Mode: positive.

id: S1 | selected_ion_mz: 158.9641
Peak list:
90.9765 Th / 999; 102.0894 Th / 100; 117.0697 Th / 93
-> Reads as inorganic or metal-containing ion. Observed at 768 s.

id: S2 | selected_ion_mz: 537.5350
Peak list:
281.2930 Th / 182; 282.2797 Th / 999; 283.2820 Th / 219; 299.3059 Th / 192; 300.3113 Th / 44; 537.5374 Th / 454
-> Peaks explained: 299.3059 C18H39N2O+, 282.2797 C18H36NO+. [M+H]+ of C34H68N2O2; a weak lead is N-[2-(hexadecanoylamino)ethyl]hexadecanamide, CCCCCCCCCCCCCCCC(=O)NCCNC(=O)CCCCCCCCCCCCCCC or something close to it. Likely class: Fatty Acyls. Observed at 778 s.
Chance of each structure for C34H68N2O2 [M+H]+: N-[2-(hexadecanoylamino)ethyl]hexadecanamide, CCCCCCCCCCCCCCCC(=O)NCCNC(=O)CCCCCCCCCCCCCCC 40% | not listed 60%

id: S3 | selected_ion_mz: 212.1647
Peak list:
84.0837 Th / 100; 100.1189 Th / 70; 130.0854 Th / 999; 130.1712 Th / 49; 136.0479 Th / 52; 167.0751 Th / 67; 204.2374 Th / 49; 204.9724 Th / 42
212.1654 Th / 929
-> C12H22NO2+; most likely C12H21NO2 as [M+H]+. No structure assigned. A better scan would help confirm this. Observed at 781 s.

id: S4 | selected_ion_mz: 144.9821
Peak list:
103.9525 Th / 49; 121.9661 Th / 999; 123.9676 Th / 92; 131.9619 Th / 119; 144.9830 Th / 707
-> Reads as inorganic or metal-containing ion. Observed at 782 s.

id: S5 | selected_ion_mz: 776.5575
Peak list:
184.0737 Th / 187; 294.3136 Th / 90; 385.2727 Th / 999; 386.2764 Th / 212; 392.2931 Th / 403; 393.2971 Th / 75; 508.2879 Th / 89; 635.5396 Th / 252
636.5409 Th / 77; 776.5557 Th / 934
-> Fragment formulas: 635.5396 C43H71O3+, 385.2727 C25H37O3+, 184.0737 C5H15NO4P+. Best ion formula, uncertain: C45H79NO7P+. Likely class: Glycerophospholipids. Observed at 785 s.

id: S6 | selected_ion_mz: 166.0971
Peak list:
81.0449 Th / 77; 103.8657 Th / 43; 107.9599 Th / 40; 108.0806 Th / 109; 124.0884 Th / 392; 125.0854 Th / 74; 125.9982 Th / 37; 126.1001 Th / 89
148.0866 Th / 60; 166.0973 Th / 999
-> Best ion formula, uncertain: C8H12N3O+. A better scan would help confirm this. Observed at 786 s.

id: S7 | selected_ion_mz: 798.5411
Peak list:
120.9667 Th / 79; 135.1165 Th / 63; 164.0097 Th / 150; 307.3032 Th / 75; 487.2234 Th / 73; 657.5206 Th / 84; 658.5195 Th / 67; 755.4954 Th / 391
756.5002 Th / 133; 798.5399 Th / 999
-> Peaks explained: 755.4954 C43H73NaO7P+, 658.5195 C44H68NO3+, 135.1165 C10H15+. Best ion formula, uncertain: C45H78NNaO7P+. Likely class: Glycerophospholipids. Observed at 790 s.

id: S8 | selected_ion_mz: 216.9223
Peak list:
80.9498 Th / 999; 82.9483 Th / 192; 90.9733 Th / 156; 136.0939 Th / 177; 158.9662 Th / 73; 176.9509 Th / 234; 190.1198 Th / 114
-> Reads as salt cluster ion (C2O2ClF3Na3+). Observed at 795 s.

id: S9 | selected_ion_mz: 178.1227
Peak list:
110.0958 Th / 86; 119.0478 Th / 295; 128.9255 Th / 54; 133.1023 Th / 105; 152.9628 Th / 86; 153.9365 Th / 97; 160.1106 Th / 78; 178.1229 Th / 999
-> C11H16NO+; most likely C11H15NO as [M+H]+. No structure assigned. Observed at 810 s.

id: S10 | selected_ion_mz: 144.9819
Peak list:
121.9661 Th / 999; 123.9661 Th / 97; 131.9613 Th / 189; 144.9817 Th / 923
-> Reads as inorganic or metal-containing ion. Observed at 814 s.

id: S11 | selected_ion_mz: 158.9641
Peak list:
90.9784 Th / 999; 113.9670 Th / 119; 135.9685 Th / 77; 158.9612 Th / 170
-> Reads as salt cluster ion (C2H2O4Na3+). A better scan would help confirm this. Observed at 814 s.

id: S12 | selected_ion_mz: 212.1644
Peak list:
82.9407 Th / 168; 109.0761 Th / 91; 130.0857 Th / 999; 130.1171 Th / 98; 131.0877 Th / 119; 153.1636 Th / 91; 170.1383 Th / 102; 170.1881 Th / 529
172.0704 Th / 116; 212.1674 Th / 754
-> By mass alone: 153.1636 C11H21+, 130.0857 C6H12NO2+. Observed at 817 s.

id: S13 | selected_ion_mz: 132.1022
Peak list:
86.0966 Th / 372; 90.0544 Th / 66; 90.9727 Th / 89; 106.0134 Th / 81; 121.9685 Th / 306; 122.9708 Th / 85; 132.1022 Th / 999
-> Main product ions: 90.0544 C3H8NO2+, 86.0966 C5H12N+. C6H14NO2+; most likely C6H13NO2 as [M+H]+. No structure assigned. Observed at 824 s.

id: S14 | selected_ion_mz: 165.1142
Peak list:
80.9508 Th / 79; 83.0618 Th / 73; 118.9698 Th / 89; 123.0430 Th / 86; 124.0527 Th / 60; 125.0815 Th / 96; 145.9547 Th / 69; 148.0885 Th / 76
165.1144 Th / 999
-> Best ion formula, uncertain: C8H13N4+. A better scan would help confirm this. Observed at 827 s.

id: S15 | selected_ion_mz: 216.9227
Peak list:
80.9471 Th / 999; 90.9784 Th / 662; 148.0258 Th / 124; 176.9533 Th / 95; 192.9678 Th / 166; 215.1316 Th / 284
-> Reads as salt cluster ion (C2O2ClF3Na3+). A better scan would help confirm this. Observed at 827 s.

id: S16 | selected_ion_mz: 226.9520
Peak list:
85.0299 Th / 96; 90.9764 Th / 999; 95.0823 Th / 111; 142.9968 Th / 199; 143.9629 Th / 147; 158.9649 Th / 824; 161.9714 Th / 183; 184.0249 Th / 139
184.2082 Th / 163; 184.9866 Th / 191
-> Reads as inorganic or metal-containing ion. A better scan would help confirm this. Observed at 828 s.

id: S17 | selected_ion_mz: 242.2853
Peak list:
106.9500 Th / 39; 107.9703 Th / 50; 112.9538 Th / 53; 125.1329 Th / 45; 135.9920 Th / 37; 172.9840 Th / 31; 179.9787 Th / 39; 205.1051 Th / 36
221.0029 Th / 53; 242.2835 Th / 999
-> Best ion formula, uncertain: C16H36N+. A better scan would help confirm this. Observed at 842 s.

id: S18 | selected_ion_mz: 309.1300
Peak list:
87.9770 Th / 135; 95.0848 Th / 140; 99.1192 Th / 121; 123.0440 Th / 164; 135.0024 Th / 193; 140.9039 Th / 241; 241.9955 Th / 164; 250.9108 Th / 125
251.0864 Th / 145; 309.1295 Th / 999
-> By mass alone: 123.0440 C7H7O2+, 95.0848 C7H11+. Observed at 846 s.

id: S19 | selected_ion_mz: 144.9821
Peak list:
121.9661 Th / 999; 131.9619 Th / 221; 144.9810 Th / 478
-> Reads as inorganic or metal-containing ion. Observed at 847 s.

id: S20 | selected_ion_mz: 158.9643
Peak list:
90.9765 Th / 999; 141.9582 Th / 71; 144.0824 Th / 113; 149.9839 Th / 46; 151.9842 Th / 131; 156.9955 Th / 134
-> Reads as inorganic or metal-containing ion. Observed at 847 s.

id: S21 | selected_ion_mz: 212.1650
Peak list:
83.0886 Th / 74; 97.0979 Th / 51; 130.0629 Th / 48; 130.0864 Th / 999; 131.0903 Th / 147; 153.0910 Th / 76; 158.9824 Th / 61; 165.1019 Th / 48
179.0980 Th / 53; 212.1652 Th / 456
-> Composition C12H22NO2+; not identified further. A better scan would help confirm this. Observed at 849 s.
Chance of each structure for C12H21NO2 [M+H]+: 1-cyclohexylpiperidine-2-carboxylic acid, O=C(O)C1CCCCN1C1CCCCC1 22% | 1-(cyclohexylamino)cyclopentane-1-carboxylic acid, O=C(O)C1(NC2CCCCC2)CCCC1 18% | cyclohexyl piperidine-2-carboxylate, O=C(OC1CCCCC1)C1CCCCN1 4% | not listed 56%

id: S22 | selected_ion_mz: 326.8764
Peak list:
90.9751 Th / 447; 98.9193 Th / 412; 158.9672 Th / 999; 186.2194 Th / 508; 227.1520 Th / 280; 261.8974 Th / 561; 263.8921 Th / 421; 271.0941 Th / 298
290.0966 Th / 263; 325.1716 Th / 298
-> Reads as inorganic or metal-containing ion. A better scan would help confirm this. Observed at 854 s.

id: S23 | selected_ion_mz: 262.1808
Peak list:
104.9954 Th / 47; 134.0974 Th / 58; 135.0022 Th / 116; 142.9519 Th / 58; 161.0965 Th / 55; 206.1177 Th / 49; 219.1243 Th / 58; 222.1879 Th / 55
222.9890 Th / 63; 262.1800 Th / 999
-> Best ion formula, uncertain: C16H24NO2+. A better scan would help confirm this. Observed at 856 s.

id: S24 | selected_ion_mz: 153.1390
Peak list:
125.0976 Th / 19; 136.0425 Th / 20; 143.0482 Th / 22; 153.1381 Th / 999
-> Best ion formula, uncertain: C9H17N2+. A better scan would help confirm this. Observed at 859 s.

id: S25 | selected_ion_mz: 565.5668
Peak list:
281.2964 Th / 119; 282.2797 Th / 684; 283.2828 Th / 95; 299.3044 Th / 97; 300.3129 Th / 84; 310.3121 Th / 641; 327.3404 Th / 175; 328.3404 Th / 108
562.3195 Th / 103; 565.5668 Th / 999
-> Composition C36H73N2O2+; not identified further. A better scan would help confirm this. Observed at 859 s.

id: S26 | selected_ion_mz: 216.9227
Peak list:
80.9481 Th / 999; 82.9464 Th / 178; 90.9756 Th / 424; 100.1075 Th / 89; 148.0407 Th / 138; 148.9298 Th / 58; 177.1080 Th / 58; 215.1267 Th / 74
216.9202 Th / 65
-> Reads as salt cluster ion (C2O2ClF3Na3+). Observed at 859 s.

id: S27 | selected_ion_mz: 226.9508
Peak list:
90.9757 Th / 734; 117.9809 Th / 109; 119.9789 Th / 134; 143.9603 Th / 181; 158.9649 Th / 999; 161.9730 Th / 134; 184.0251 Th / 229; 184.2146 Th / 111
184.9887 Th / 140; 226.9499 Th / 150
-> Reads as inorganic or metal-containing ion. A better scan would help confirm this. Observed at 863 s.

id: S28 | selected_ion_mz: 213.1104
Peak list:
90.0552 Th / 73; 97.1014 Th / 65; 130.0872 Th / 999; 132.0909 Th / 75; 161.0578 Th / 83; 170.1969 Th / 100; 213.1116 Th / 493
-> By mass alone: 97.1014 C7H13+, 90.0552 C3H8NO2+. Observed at 870 s.

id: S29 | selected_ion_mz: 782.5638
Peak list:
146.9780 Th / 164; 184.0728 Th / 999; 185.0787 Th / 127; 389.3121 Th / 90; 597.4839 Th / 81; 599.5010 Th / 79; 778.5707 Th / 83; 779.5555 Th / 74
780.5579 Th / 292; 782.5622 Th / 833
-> Best ion formula, uncertain: C42H82NNaO8P+. A better scan would help confirm this. Observed at 876 s.

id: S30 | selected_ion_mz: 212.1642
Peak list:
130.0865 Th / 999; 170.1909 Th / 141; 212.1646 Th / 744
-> Composition C12H22NO2+; not identified further. A better scan would help confirm this. Observed at 879 s.
Chance of each structure for C12H21NO2 [M+H]+: 1-cyclohexylpiperidine-2-carboxylic acid, O=C(O)C1CCCCN1C1CCCCC1 22% | 1-(cyclohexylamino)cyclopentane-1-carboxylic acid, O=C(O)C1(NC2CCCCC2)CCCC1 18% | cyclohexyl piperidine-2-carboxylate, O=C(OC1CCCCC1)C1CCCCN1 4% | not listed 56%

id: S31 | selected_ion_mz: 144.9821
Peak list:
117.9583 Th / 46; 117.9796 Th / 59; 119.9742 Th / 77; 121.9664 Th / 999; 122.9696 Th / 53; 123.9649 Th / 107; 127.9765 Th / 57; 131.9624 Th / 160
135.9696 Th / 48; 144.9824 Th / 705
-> Reads as inorganic or metal-containing ion. Observed at 882 s.

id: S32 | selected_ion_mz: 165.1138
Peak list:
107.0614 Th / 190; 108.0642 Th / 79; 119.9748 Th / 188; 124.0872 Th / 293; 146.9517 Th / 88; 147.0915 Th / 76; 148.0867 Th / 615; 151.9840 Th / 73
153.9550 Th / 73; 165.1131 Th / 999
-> Best ion formula, uncertain: C8H13N4+. Observed at 882 s.

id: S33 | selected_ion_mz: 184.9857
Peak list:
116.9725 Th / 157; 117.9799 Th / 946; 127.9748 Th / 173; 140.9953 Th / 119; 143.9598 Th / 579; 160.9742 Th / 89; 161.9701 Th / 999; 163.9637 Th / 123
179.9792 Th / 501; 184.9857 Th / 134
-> Reads as inorganic or metal-containing ion. Observed at 885 s.

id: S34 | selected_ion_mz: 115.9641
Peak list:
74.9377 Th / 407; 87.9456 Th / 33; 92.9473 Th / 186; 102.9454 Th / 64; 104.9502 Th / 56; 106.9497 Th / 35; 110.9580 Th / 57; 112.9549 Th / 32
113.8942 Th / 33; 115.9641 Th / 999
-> Reads as inorganic or metal-containing ion. Observed at 885 s.

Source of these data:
Species: Mus musculus
MS platform: Bruker impact HD (Q-TOF)
Preparation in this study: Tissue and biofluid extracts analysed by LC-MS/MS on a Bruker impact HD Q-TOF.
Time: embryonic day 17.5
Dataset: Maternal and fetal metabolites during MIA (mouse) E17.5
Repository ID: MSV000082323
